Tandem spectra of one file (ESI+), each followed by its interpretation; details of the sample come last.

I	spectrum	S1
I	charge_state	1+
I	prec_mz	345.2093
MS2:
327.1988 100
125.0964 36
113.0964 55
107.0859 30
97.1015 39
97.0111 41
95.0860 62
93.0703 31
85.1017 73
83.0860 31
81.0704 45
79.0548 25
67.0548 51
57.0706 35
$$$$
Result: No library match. No confident formula. Neutral losses: H2O to 327.1988. By mass alone: 125.0964 C8H13O+, 113.0964 C7H13O+, 107.0859 C8H11+, 97.1015 C7H13+, 95.0860 C7H11+, 93.0703 C7H9+, 85.1017 C6H13+, 83.0860 C6H11+, 81.0704 C6H9+, 79.0548 C6H7+, 67.0548 C5H7+, 57.0706 C4H9+. Observed at 8.1 min.

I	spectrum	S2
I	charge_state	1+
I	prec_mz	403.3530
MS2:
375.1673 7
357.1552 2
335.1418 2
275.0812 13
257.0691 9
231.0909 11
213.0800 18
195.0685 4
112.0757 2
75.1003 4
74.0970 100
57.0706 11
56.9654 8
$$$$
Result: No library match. Ranked ion formulas (unconfirmed): C22H47N2O4+ 0.38. By mass alone: 74.0970 C4H12N+, 57.0706 C4H9+. Observed at 8.2 min.

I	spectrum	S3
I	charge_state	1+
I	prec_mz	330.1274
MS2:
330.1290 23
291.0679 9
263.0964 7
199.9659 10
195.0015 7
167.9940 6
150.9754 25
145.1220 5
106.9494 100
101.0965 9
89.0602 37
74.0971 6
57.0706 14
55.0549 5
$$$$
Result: [M+NH4]+ of C12H25BrO4; a weak lead is 1-[2-[2-[2-(2-bromoethoxy)ethoxy]ethoxy]ethoxy]butane, CCCCOCCOCCOCCOCCBr or something close to it. Likely class: Organooxygen compounds. Observed at 8.2 min.
Possible structures for C12H25BrO4 [M+NH4]+ (probability): 1-[2-[2-[2-(2-bromoethoxy)ethoxy]ethoxy]ethoxy]butane, CCCCOCCOCCOCCOCCBr 37%; other 63%
Assigned peaks: m/z 330.1290 precursor; m/z 150.9754 C4H8BrO+; m/z 145.1220 C8H17O2+; m/z 106.9494 C2H4Br+; m/z 101.0965 C6H13O+; m/z 89.0602 C4H9O2+; m/z 57.0706 C4H9+; m/z 55.0549 C4H7+

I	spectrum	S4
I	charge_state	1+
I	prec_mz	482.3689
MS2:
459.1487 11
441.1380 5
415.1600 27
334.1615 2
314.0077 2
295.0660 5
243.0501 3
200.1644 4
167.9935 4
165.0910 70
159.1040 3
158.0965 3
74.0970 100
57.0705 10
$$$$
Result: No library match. No confident formula. By mass alone: 74.0970 C4H12N+, 57.0705 C4H9+. Observed at 8.2 min.

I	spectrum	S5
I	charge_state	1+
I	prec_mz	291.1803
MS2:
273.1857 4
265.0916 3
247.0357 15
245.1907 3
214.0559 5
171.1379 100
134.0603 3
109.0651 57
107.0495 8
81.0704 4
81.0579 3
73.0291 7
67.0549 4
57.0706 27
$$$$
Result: Likely formula C14H26O6 ([M+H]+, ion C14H27O6+). Likely class: Fatty Acyls. Observed at 8.2 min.
Possible structures for C14H26O6 [M+H]+ (probability): 2-[2-[2-(2-ethylhexanoyloxy)ethoxy]ethoxy]acetic acid, CCCCC(CC)C(=O)OCCOCCOCC(=O)O 38%; other 62%
Assigned peaks: m/z 171.1379 C10H19O2+; m/z 109.0651 C7H9O+; m/z 107.0495 C7H7O+; m/z 81.0704 C6H9+; m/z 73.0291 C3H5O2+; m/z 57.0706 C4H9+

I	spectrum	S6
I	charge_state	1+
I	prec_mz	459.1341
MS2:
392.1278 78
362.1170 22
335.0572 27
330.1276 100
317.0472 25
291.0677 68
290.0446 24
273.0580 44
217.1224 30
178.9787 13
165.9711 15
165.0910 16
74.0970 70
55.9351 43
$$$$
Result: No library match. No confident formula. By mass alone: 74.0970 C4H12N+. Observed at 8.2 min.

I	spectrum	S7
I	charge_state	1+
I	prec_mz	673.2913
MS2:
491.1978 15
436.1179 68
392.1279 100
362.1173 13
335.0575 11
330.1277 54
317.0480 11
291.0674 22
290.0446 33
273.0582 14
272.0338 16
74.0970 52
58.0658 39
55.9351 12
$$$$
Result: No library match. No confident formula. By mass alone: 74.0970 C4H12N+. Observed at 8.2 min.

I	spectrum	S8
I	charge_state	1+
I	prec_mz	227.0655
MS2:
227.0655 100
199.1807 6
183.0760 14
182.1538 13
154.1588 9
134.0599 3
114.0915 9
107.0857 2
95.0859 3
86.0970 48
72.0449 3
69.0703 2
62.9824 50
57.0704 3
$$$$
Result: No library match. No confident formula. Neutral losses: CO2 to 183.0760. By mass alone: 72.0449 C3H6NO+, 57.0704 C4H9+. Observed at 8.2 min.

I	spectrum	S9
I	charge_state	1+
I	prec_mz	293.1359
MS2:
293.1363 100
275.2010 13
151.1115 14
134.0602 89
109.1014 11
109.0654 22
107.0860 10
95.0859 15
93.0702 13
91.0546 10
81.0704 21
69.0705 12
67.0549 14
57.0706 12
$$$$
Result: Tentative composition C14H22NaO5+. This spectrum alone may not be enough to confirm it. Observed at 8.2 min.
Assigned peaks: m/z 293.1363 precursor; m/z 151.1115 C10H15O+; m/z 109.1014 C8H13+; m/z 109.0654 C7H9O+; m/z 107.0860 C8H11+; m/z 95.0859 C7H11+; m/z 93.0702 C7H9+; m/z 91.0546 C7H7+; m/z 81.0704 C6H9+; m/z 69.0705 C5H9+; m/z 67.0549 C5H7+; m/z 57.0706 C4H9+

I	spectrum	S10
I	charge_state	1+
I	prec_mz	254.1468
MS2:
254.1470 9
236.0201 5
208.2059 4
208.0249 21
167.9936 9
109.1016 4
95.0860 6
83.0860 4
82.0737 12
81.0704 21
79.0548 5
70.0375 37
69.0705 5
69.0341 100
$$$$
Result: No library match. No confident formula. By mass alone: 95.0860 C7H11+, 81.0704 C6H9+, 69.0705 C5H9+, 69.0341 C4H5O+. Observed at 8.2 min.

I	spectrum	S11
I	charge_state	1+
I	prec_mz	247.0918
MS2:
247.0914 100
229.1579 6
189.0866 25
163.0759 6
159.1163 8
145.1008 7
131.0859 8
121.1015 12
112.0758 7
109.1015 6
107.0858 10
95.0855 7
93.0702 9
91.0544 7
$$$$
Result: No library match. No confident formula. By mass alone: 131.0859 C10H11+, 121.1015 C9H13+, 112.0758 C6H10NO+, 107.0858 C8H11+, 95.0855 C7H11+, 93.0702 C7H9+, 91.0544 C7H7+. Observed at 8.2 min.

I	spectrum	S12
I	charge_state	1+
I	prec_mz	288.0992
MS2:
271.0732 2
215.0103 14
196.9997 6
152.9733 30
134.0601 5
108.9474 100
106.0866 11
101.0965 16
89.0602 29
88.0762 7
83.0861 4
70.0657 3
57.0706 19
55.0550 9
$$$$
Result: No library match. No confident formula. By mass alone: 134.0601 C8H8NO+, 106.0866 C4H12NO2+, 101.0965 C6H13O+, 89.0602 C4H9O2+, 88.0762 C4H10NO+. Observed at 8.2 min.

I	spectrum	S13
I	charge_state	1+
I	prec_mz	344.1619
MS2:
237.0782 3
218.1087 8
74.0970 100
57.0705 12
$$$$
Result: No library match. No confident formula. By mass alone: 74.0970 C4H12N+, 57.0705 C4H9+. Observed at 8.2 min.

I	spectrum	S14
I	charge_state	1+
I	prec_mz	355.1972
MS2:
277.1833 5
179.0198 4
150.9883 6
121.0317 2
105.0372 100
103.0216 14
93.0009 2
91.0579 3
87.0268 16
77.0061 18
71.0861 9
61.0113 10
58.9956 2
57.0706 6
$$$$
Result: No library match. Ranked ion formulas (unconfirmed): C16H35O4S2+ 0.14. By mass alone: 71.0861 C5H11+, 57.0706 C4H9+. Observed at 8.2 min.

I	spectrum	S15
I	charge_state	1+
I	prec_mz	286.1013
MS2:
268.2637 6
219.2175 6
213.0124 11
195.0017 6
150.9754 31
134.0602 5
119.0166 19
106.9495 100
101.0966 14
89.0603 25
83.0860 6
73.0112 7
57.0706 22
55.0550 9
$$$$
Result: [M+NH4]+ of C10H21BrO3; a weak lead is 1-[2-[2-(2-bromoethoxy)ethoxy]ethoxy]butane, CCCCOCCOCCOCCBr or something close to it. Likely class: Organooxygen compounds. Observed at 8.2 min.
Possible structures for C10H21BrO3 [M+NH4]+ (probability): 1-[2-[2-(2-bromoethoxy)ethoxy]ethoxy]butane, CCCCOCCOCCOCCBr 37%; other 63%
Assigned peaks: m/z 213.0124 C6H14BrO3+ loss of C4H11N; m/z 150.9754 C4H8BrO+; m/z 106.9495 C2H4Br+; m/z 101.0966 C6H13O+; m/z 89.0603 C4H9O2+; m/z 83.0860 C6H11+; m/z 57.0706 C4H9+; m/z 55.0550 C4H7+

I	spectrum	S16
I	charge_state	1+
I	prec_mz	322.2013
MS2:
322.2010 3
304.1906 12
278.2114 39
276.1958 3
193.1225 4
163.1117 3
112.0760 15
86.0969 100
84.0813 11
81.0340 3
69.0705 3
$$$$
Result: Likely formula C18H27NO4 ([M+H]+, ion C18H28NO4+). Observed at 8.2 min.
Assigned peaks: m/z 322.2010 precursor; m/z 278.2114 C17H28NO2+ loss of CO2; m/z 112.0760 C6H10NO+; m/z 86.0969 C5H12N+; m/z 84.0813 C5H10N+

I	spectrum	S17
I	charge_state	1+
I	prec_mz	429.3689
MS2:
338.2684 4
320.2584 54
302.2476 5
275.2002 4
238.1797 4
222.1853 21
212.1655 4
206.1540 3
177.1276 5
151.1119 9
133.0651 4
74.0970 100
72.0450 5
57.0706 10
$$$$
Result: Tentative composition C24H49N2O4+. Observed at 8.3 min.
Assigned peaks: m/z 222.1853 C14H24NO+; m/z 212.1655 C12H22NO2+; m/z 177.1276 C12H17O+; m/z 151.1119 C10H15O+; m/z 133.0651 C9H9O+; m/z 74.0970 C4H12N+; m/z 72.0450 C3H6NO+; m/z 57.0706 C4H9+

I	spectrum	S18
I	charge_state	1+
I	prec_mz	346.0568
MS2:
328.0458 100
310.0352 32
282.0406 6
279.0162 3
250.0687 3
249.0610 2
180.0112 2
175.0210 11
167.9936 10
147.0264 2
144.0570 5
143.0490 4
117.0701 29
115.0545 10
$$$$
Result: Tentative composition C17H16NO3S2+. Observed at 8.3 min.

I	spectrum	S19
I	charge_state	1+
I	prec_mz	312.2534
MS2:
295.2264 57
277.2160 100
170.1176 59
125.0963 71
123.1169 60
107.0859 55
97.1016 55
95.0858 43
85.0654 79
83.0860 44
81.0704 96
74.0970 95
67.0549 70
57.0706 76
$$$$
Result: Composition C18H34NO3+; not identified further. Observed at 8.3 min.
Assigned peaks: m/z 170.1176 C9H16NO2+; m/z 125.0963 C8H13O+; m/z 123.1169 C9H15+; m/z 107.0859 C8H11+; m/z 97.1016 C7H13+; m/z 95.0858 C7H11+; m/z 85.0654 C5H9O+; m/z 83.0860 C6H11+; m/z 81.0704 C6H9+; m/z 67.0549 C5H7+; m/z 57.0706 C4H9+

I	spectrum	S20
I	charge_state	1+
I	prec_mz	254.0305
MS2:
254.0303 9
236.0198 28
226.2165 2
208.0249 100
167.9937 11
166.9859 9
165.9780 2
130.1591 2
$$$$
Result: [M+H]+ of C11H11NO2S2; best candidate, uncertain: 2-(1,3-benzothiazol-2-ylsulfanyl)butanoic acid, CCC(Sc1nc2ccccc2s1)C(=O)O. Likely class: Benzothiazoles. Observed at 8.3 min.
Possible structures for C11H11NO2S2 [M+H]+ (probability): 2-(1,3-benzothiazol-2-ylsulfanyl)butanoic acid, CCC(Sc1nc2ccccc2s1)C(=O)O 55%; 2-(1,3-benzodithiol-2-ylideneamino)butanoic acid, CCC(N=c1sc2ccccc2s1)C(=O)O 6%; other 39%
Assigned peaks: m/z 254.0303 precursor; m/z 236.0198 C11H10NOS2+ loss of H2O; m/z 208.0249 C10H10NS2+ loss of CH2O2; m/z 167.9937 C7H6NS2+ loss of C4H6O2

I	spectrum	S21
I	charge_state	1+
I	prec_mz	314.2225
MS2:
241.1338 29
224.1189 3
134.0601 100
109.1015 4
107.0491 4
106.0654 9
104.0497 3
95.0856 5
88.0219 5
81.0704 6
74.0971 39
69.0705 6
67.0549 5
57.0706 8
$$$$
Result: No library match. Ranked ion formulas (unconfirmed): C19H28N3O+ 0.51. If right, neutral C19H27N3O, [M+H]+. Assuming C19H28N3O+: fragments: 241.1338 C15H17N2O+, 134.0601 C8H8NO+, 109.1015 C8H13+, 107.0491 C7H7O+, 106.0654 C7H8N+, 95.0856 C7H11+, 81.0704 C6H9+, 74.0971 C4H12N+, 69.0705 C5H9+, 67.0549 C5H7+, 57.0706 C4H9+. Observed at 8.3 min.

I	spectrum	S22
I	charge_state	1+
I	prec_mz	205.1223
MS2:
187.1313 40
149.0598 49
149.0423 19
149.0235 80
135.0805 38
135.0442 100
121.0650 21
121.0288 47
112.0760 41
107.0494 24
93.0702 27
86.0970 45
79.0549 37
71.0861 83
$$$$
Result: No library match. No confident formula. Neutral losses: C4H8 to 149.0598. By mass alone: 135.0805 C9H11O+, 121.0650 C8H9O+, 107.0494 C7H7O+, 93.0702 C7H9+, 86.0970 C5H12N+, 79.0549 C6H7+, 71.0861 C5H11+. Observed at 8.3 min.

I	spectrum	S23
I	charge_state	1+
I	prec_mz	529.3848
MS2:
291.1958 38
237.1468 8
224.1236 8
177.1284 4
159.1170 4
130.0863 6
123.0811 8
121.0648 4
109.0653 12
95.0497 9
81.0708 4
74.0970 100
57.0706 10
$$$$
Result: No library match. No confident formula. By mass alone: 130.0863 C6H12NO2+, 123.0811 C8H11O+, 109.0653 C7H9O+, 95.0497 C6H7O+, 74.0970 C4H12N+. Observed at 8.3 min.

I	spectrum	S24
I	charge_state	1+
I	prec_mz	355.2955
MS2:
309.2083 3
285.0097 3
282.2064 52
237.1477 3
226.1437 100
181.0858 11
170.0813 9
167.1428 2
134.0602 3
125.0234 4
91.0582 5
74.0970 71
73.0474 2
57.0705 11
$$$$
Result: Likely formula C20H38N2O3 ([M+H]+, ion C20H39N2O3+). Observed at 8.4 min.
Assigned peaks: m/z 282.2064 C16H28NO3+ loss of C4H11N; m/z 226.1437 C12H20NO3+; m/z 181.0858 C10H13O3+; m/z 170.0813 C8H12NO3+; m/z 74.0970 C4H12N+; m/z 57.0705 C4H9+

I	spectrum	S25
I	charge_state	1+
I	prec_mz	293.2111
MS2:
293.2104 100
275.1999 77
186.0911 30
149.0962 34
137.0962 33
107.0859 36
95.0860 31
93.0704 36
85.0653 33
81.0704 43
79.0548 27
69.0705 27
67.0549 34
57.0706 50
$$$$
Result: Composition C18H29O3+; not identified further. Likely class: Fatty Acyls. Observed at 8.4 min.
Assigned peaks: m/z 293.2104 precursor; m/z 149.0962 C10H13O+; m/z 137.0962 C9H13O+; m/z 107.0859 C8H11+; m/z 95.0860 C7H11+; m/z 93.0704 C7H9+; m/z 85.0653 C5H9O+; m/z 81.0704 C6H9+; m/z 79.0548 C6H7+; m/z 69.0705 C5H9+; m/z 67.0549 C5H7+; m/z 57.0706 C4H9+

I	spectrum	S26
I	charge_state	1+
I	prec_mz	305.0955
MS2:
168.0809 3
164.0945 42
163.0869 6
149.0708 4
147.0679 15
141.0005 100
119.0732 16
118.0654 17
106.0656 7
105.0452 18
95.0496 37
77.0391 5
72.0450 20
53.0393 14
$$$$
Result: Likely formula C15H16N2O3S ([M+H]+, ion C15H17N2O3S+). Likely class: Benzene and substituted derivatives. Observed at 8.4 min.
Assigned peaks: m/z 164.0945 C9H12N2O+•; m/z 163.0869 C9H11N2O+; m/z 147.0679 C9H9NO+•; m/z 141.0005 C6H5O2S+; m/z 119.0732 C8H9N+•; m/z 118.0654 C8H8N+; m/z 106.0656 C7H8N+; m/z 105.0452 C6H5N2+; m/z 95.0496 C6H7O+; m/z 77.0391 C6H5+; m/z 72.0450 C3H6NO+; m/z 53.0393 C4H5+

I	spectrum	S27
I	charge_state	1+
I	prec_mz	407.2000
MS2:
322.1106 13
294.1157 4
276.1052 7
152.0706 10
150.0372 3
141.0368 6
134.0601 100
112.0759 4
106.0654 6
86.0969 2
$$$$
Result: Tentative composition C21H31N2O4S+. Observed at 8.4 min.
Assigned peaks: m/z 276.1052 C15H18NO2S+; m/z 152.0706 C8H10NO2+; m/z 141.0368 C7H9OS+; m/z 134.0601 C8H8NO+; m/z 106.0654 C7H8N+

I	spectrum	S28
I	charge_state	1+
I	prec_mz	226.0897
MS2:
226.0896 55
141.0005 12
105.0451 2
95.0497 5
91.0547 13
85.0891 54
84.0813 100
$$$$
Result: [M+H]+ of C11H15NO2S; best candidate, uncertain: 1-(benzenesulfonyl)piperidine, O=S(=O)(c1ccccc1)N1CCCCC1. Likely class: Benzene and substituted derivatives. Observed at 8.4 min.
Possible structures for C11H15NO2S [M+H]+ (probability): 1-(benzenesulfonyl)piperidine, O=S(=O)(c1ccccc1)N1CCCCC1 57%; other 43%
Assigned peaks: m/z 226.0896 precursor; m/z 141.0005 C6H5O2S+ loss of C5H11N; m/z 95.0497 C6H7O+; m/z 91.0547 C7H7+; m/z 84.0813 C5H10N+

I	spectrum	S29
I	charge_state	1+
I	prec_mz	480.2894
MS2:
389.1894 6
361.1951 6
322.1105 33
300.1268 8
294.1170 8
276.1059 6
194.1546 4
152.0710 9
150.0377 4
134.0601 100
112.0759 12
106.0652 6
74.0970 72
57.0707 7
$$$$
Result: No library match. No confident formula. By mass alone: 152.0710 C8H10NO2+, 134.0601 C8H8NO+, 112.0759 C6H10NO+, 106.0652 C7H8N+, 74.0970 C4H12N+. Observed at 8.4 min.

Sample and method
Mass spectrometer: Q Exactive HF
Preparation in this study: Culture supernatant extracted by solid phase extraction (PPL); untargeted LC-MS/MS on Q Exactive HF.
Sample: material: culture supernatant; extract: solid phase extraction (PPL)
Study: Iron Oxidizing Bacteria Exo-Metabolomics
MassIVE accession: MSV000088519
